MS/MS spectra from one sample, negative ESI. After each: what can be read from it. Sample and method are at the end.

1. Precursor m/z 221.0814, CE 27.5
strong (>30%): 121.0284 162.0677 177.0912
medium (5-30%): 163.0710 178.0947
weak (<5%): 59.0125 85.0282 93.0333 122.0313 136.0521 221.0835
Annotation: Likely formula C12H14O4 ([M-H]-, ion C12H13O4-). Confidence 0.89.
Annotated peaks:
- 162.0677 C10H10O2-•
- 177.0912 C11H13O2- loss of CO2
- 221.0835 precursor

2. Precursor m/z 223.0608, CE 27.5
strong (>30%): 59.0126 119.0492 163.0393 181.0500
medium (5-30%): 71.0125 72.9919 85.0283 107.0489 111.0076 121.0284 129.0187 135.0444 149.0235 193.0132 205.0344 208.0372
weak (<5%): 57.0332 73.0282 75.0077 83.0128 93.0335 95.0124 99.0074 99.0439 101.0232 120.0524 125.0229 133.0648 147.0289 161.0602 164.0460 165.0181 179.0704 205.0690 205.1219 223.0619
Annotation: Neutral losses: C2H2O to 181.0500, C2H4O2 to 163.0393.

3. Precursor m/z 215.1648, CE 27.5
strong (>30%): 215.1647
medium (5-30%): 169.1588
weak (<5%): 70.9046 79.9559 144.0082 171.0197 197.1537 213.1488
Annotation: Neutral losses: H2O to 197.1537, CH2O2 to 169.1588.

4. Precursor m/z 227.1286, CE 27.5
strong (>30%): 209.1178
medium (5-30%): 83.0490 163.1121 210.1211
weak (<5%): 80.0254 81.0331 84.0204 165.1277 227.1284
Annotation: Best ion formula, uncertain: C12H19O4-. The call may need more than this one scan. Confidence 0.78.
Annotated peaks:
- 163.1121 C11H15O- loss of CH2O2 + H2O
- 165.1277 C11H17O- loss of CH2O3
- 209.1178 C12H17O3- loss of H2O
- 227.1284 precursor

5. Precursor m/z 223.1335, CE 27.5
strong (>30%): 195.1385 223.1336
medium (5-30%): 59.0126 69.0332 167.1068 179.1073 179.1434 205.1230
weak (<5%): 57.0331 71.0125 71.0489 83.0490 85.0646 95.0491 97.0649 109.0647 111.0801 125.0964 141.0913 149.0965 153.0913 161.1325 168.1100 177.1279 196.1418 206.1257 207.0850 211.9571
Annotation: Neutral losses: H2O to 205.1230, CO to 195.1385, CO2 to 179.1434.

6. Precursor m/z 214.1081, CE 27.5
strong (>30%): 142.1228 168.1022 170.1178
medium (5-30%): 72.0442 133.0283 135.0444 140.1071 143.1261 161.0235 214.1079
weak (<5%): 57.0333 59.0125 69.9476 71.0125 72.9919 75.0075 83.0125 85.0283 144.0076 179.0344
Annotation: Neutral losses: CO2 to 170.1178, CH2O2 to 168.1022.

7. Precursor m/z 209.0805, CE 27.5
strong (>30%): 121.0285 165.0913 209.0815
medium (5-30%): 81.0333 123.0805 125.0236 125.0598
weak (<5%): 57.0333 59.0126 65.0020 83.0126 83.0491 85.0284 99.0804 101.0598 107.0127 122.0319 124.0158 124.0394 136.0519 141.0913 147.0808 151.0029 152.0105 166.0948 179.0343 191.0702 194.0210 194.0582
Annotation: Neutral losses: CO2 to 165.0913, C3H2O3 to 123.0805.

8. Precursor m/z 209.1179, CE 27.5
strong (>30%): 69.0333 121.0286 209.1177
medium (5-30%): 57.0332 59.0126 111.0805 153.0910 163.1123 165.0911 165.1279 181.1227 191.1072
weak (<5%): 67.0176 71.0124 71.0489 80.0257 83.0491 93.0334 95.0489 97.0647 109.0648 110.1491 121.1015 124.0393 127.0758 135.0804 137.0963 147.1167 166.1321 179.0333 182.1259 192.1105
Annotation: Best ion formula, uncertain: C12H17O3-. The call may need more than this one scan. Confidence 0.73.
Annotated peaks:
- 121.0286 C7H5O2- loss of C5H12O
- 121.1015 C9H13- loss of C3H4O3
- 127.0758 C7H11O2- loss of C5H6O
- 137.0963 C9H13O- loss of C3H4O2
- 163.1123 C11H15O- loss of CH2O2
- 165.1279 C11H17O- loss of CO2
- 181.1227 C11H17O2- loss of CO
- 191.1072 C12H15O2- loss of H2O
- 209.1177 precursor

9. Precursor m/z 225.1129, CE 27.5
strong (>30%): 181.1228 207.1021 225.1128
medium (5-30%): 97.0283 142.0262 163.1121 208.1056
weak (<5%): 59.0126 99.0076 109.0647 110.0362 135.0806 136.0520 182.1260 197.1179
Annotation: Best ion formula, uncertain: C12H17O4-. The call may need more than this one scan. Confidence 0.67.
Annotated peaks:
- 163.1121 C11H15O- loss of CH2O3
- 181.1228 C11H17O2- loss of CO2
- 207.1021 C12H15O3- loss of H2O
- 225.1128 precursor

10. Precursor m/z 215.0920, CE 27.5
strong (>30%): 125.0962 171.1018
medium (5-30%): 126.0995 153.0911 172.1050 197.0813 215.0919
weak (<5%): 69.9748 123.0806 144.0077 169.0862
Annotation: Best ion formula, uncertain: C10H15O5-. The call may need more than this one scan.

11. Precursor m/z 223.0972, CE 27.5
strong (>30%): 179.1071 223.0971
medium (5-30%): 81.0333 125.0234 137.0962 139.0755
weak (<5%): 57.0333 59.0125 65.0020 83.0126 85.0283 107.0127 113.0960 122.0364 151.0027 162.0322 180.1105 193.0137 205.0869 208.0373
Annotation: Best ion formula, uncertain: C12H15O4-. The call may need more than this one scan. Confidence 0.68.
Annotated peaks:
- 139.0755 C8H11O2- loss of C4H4O2
- 179.1071 C11H15O2- loss of CO2
- 205.0869 C12H13O3- loss of H2O
- 223.0971 precursor
Candidates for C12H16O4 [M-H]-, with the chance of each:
- 1-(1,3-Dihydro-4-hydroxy-1-isobenzofuran, CC(O)C(O)CC1OCc2c(O)cccc21 22%
- Xylarinol B, CC(O)C1CC(O)c2cccc(O)c2CO1 5%
- other 73%

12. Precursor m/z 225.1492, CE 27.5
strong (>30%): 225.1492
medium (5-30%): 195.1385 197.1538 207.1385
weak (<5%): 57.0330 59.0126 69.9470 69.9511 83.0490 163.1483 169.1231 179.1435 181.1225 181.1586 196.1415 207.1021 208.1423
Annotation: Neutral losses: H2O to 207.1385, CO to 197.1538, CH2O to 195.1385.

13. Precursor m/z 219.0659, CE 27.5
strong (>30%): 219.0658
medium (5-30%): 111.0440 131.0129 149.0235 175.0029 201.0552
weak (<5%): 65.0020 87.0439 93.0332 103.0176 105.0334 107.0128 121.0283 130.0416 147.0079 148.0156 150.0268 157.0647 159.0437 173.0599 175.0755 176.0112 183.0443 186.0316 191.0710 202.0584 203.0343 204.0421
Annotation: Neutral losses: H2O to 201.0552, CH2O2 to 173.0599.

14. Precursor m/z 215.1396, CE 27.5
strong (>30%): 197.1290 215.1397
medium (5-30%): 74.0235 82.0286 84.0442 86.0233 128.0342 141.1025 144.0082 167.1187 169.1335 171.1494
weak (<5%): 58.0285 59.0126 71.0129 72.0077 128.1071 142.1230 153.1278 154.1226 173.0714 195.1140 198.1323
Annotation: Neutral losses: H2O to 197.1290, CO2 to 171.1494, CH2O2 to 169.1335. Fragments with one fitting formula: 167.1187 C9H15N2O-.

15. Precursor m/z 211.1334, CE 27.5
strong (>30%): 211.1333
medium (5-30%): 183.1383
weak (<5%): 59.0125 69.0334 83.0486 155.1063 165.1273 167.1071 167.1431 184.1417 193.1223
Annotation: Neutral losses: H2O to 193.1223, CO to 183.1383, CO2 to 167.1431.

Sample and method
Source given for the study: Indigofera bungeana
MS platform: Q Exactive
Data set: Reference metabolome of Indigofera bungeana, several tissues, redundant spectra removed
